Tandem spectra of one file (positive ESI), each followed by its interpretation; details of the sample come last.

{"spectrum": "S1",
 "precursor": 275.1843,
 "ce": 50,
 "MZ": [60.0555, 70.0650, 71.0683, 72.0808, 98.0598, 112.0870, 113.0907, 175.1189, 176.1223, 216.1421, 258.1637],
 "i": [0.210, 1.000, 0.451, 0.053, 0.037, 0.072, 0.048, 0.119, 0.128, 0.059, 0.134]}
Small ions: 112.0870 C5H10N3+, 72.0808 C4H10N+, 70.0650 C4H8N+. Commonly read as 70.0650 (proline immonium), though other structures fit. No confident formula. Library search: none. The spectrum may be mixed. Observed at 717 s.

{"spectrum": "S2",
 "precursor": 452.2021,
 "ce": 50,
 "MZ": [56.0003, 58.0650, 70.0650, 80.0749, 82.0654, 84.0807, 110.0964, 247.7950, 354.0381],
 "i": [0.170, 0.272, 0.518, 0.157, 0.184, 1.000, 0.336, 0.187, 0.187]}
Candidate ion formulas, none certain: C21H30N3O8+, score 0.75. The first would be C21H29N3O8 as [M+H]+. Under C21H30N3O8+: fragment formulas: 110.0964 C7H12N+, 84.0807 C5H10N+, 82.0654 C5H8N+, 70.0650 C4H8N+, 58.0650 C3H8N+. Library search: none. Observed at 717 s.

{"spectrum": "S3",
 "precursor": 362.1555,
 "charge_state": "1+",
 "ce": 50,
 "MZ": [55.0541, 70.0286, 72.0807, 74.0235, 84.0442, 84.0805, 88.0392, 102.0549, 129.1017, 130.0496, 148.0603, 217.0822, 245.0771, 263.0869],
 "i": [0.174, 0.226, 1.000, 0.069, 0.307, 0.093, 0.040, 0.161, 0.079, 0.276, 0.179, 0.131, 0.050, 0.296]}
Tentatively Val-Asp-Glu, CC(C)C(N)C(=O)NC(CC(=O)O)C(=O)NC(CCC(=O)O)C(=O)O or a related isomer (C14H23N3O8, [M+H]+). Estimated probability 0.53. Observed at 721 s.
Peak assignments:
263.0869: C9H15N2O7+
245.0771: C9H13N2O6+
217.0822: C8H13N2O5+
148.0603: C5H10NO4+
130.0496: C5H8NO3+
129.1017: C6H13N2O+
102.0549: C4H8NO2+
84.0805: C5H10N+
84.0442: C4H6NO+
74.0235: C2H4NO2+
72.0807: C4H10N+
70.0286: C3H4NO+
55.0541: C4H7+
Ranked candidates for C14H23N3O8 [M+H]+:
0.26 Val-Asp-Glu, CC(C)C(N)C(=O)NC(CC(=O)O)C(=O)NC(CCC(=O)O)C(=O)O
0.04 CC(C)C(N)C(=O)NC(CC(=O)NC(CCC(=O)O)C(=O)O)C(=O)O (in silico)
0.70 other

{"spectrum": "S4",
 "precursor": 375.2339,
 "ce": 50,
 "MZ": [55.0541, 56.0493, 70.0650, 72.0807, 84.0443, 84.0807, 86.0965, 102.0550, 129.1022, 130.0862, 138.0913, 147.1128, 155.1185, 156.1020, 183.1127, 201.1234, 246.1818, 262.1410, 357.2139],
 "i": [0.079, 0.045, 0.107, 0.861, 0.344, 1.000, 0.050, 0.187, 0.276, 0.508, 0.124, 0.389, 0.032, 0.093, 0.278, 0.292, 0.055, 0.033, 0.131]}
C15H31N6O5+; most likely C15H30N6O5 as [M+H]+. No structure assigned. A better scan would help confirm this. Estimated probability 0.82. The spectrum may be mixed. Observed at 722 s.
Peak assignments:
246.1818: C11H24N3O3+
201.1234: C9H17N2O3+
183.1127: C9H15N2O2+
156.1020: C8H14NO2+
147.1128: C6H15N2O2+
138.0913: C8H12NO+
130.0862: C6H12NO2+
129.1022: C6H13N2O+
102.0550: C4H8NO2+
86.0965: C5H12N+
84.0807: C5H10N+
84.0443: C4H6NO+
72.0807: C4H10N+
70.0650: C4H8N+
56.0493: C3H6N+
55.0541: C4H7+

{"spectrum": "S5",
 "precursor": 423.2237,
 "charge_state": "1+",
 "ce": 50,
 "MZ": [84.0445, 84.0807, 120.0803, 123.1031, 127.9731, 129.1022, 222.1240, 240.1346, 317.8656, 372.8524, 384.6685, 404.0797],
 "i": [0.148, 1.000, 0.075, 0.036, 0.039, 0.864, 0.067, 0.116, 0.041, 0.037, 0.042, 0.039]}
Likely Glu-Lys-Phe, NCCCCC(NC(=O)C(N)CCC(=O)O)C(=O)NC(Cc1ccccc1)C(=O)O or a close isomer (C20H30N4O6, [M+H]+). Class: Polypeptides. Estimated probability 0.73. Observed at 723 s.
Peak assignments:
240.1346: C11H18N3O3+
222.1240: C11H16N3O2+
129.1022: C6H13N2O+
120.0803: C8H10N+
84.0807: C5H10N+
84.0445: C4H6NO+
Ranked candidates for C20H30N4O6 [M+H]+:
0.73 Glu-Lys-Phe, NCCCCC(NC(=O)C(N)CCC(=O)O)C(=O)NC(Cc1ccccc1)C(=O)O
0.27 other

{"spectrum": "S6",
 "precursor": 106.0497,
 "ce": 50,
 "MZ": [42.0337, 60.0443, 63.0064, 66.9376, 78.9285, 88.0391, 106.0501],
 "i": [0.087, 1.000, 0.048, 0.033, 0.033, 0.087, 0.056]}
[M+H]+ of C3H7NO3, probably SERINE, NC(CO)C(=O)O. Class: Carboxylic acids and derivatives. Estimated probability 0.72. Observed at 723 s.
Peak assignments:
106.0501: precursor
88.0391: C3H6NO2+
60.0443: C2H6NO+
42.0337: C2H4N+
Ranked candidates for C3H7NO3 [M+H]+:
0.72 SERINE, NC(CO)C(=O)O
0.28 other

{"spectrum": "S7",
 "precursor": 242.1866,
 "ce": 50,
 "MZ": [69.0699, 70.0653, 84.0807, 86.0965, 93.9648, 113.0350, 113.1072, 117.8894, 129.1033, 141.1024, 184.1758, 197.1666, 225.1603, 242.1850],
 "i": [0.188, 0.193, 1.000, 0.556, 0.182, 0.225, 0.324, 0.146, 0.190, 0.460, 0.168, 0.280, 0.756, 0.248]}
C12H24N3O2+; most likely C12H23N3O2 as [M+H]+. No structure assigned. Estimated probability 0.73. Observed at 724 s.
Peak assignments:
242.1850: precursor
225.1603: C12H21N2O2+
141.1024: C7H13N2O+
113.1072: C6H13N2+
113.0350: C4H5N2O2+
86.0965: C5H12N+
84.0807: C5H10N+
70.0653: C4H8N+
69.0699: C5H9+
Ranked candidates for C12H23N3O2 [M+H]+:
0.23 3-(4-aminobutyl)-6-(2-methylpropyl)piperazine-2,5-dione, CC(C)CC1NC(=O)C(CCCCN)NC1=O
0.04 3-(4-aminobutyl)-6-[(2S)-butan-2-yl]piperazine-2,5-dione, CCC(C)C1NC(=O)C(CCCCN)NC1=O (in silico)
0.73 other

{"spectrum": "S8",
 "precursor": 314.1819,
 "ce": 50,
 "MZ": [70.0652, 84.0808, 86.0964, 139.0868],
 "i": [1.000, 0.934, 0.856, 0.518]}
Tentative composition C13H24N5O4+. Another ion of the same compound would help confirm this. Estimated probability 0.77. Observed at 725 s.
Peak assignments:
139.0868: C7H11N2O+
86.0964: C5H12N+
84.0808: C5H10N+
70.0652: C4H8N+

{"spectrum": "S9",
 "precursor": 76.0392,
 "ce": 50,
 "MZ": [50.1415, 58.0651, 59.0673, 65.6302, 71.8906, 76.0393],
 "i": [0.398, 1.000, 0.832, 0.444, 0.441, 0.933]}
Tentative composition C2H6NO2+. Some main peaks are unassigned, so the spectrum may be mixed. Observed at 731 s.

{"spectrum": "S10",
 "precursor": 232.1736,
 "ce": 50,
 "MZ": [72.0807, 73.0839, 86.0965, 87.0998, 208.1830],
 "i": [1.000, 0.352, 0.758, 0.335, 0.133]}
Tentatively ValylIsoleucine, CCC(C)C(NC(=O)C(N)C(C)C)C(=O)O or a related isomer (C11H22N2O3, [M+H]+). Class: Carboxylic acids and derivatives. What was isolated is the M+1 isotope of that ion. Estimated probability 0.51. Observed at 731 s.

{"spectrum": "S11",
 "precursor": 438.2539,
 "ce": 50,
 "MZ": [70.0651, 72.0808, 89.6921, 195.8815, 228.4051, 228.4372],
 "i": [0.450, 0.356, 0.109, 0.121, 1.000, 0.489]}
The ion is C20H33N6O5+. What was isolated is the M+1 isotope of that ion. Observed at 731 s.

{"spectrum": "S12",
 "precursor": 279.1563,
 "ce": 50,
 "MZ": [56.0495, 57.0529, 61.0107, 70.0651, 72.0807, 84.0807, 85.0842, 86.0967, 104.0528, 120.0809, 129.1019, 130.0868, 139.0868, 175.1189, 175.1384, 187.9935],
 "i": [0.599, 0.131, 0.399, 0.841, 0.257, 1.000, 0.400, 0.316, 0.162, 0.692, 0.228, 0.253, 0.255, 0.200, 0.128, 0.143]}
Tentatively methionyllysine, CSCCC(N)C(=O)NC(CCCCN)C(=O)O or a related isomer (C11H23N3O3S, [M+H]+). Class: Carboxylic acids and derivatives. What was isolated is the M+1 isotope of that ion. Estimated probability 0.60. The spectrum may be mixed. Observed at 732 s.

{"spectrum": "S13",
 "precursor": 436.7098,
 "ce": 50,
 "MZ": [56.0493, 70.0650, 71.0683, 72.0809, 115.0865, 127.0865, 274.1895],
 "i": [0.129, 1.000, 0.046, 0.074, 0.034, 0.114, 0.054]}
Small ions: 127.0865 C6H11N2O+, 72.0809 C4H10N+, 70.0650 C4H8N+, 56.0493 C3H6N+. Commonly read as 70.0650 (proline immonium), though other structures fit. No confident formula. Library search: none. Observed at 732 s.

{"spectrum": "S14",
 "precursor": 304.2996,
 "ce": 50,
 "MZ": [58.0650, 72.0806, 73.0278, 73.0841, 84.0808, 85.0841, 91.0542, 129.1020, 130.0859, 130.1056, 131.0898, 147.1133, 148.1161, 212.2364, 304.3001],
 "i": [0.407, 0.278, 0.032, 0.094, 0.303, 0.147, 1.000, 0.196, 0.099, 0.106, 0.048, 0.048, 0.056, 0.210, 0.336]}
Likely Benzododecinium, CCCCCCCCCCCC[N+](C)(C)Cc1ccccc1 or a close isomer (C21H38N, [M]+). Class: Benzene and substituted derivatives. Estimated probability 0.89. The spectrum may be mixed. Observed at 733 s.
Peak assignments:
304.3001: precursor
212.2364: C14H30N+
91.0542: C7H7+
84.0808: C5H10N+
72.0806: C4H10N+
58.0650: C3H8N+
Ranked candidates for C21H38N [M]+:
0.89 Benzododecinium, CCCCCCCCCCCC[N+](C)(C)Cc1ccccc1
0.11 other

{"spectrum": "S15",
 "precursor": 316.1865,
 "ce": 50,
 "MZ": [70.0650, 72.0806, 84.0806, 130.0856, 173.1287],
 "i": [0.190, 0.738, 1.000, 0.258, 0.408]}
C14H26N3O5+; most likely C14H25N3O5 as [M+H]+. No structure assigned. Class: Carboxylic acids and derivatives. Estimated probability 0.90. Observed at 733 s.
Peak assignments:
173.1287: C8H17N2O2+
130.0856: C6H12NO2+
84.0806: C5H10N+
72.0806: C4H10N+
70.0650: C4H8N+

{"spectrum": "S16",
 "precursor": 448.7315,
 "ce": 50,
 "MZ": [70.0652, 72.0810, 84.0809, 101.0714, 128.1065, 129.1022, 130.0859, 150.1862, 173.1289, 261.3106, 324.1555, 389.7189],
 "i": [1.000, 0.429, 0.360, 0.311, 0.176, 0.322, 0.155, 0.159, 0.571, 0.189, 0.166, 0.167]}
Small ions: 130.0859 C6H12NO2+, 129.1022 C6H13N2O+, 128.1065 C7H14NO+, 84.0809 C5H10N+, 72.0810 C4H10N+, 70.0652 C4H8N+. Commonly read as 84.0809 (lysine or pipecolate immonium), 70.0652 (proline immonium), though other structures fit. No confident formula. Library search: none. The spectrum may be mixed. Observed at 736 s.

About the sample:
MS platform: Thermo Orbitrap Exploris 240
Run type: pooled QC
Sample metadata: material: Bacterial cells
Title: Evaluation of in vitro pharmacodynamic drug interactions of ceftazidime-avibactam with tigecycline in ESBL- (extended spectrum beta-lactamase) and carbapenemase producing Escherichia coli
